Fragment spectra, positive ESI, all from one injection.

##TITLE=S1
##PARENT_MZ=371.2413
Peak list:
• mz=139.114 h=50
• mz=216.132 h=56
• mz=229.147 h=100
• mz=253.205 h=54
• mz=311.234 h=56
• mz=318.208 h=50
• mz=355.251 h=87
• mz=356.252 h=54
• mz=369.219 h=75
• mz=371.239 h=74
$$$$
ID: Best ion formula, uncertain: C18H36NaO6+. Another ion of the same compound would help confirm this. Some main peaks are unassigned, so the spectrum may be mixed. Eluted at 4.4 min.

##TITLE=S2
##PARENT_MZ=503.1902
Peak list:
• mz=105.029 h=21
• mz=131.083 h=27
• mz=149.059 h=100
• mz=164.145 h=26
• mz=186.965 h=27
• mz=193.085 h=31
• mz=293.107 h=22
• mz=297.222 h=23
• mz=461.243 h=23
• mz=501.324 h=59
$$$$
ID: Small ions: 164.145 C11H18N+. Eluted at 5.6 min.

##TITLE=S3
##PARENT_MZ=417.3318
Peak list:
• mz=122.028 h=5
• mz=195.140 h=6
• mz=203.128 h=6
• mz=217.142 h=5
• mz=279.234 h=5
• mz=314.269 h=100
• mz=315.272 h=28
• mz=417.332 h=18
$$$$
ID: Tentative formulas, best first: C22H45N2O5+ (52% of fragment height). Eluted at 4.4 min.

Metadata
Organism or sample type: Homo sapiens
Instrument: maXis
Time: Week 12
Method: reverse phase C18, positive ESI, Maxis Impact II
Material: skin swab, armpit
Clinical group: healthy
Dataset: Lululemon clothes study
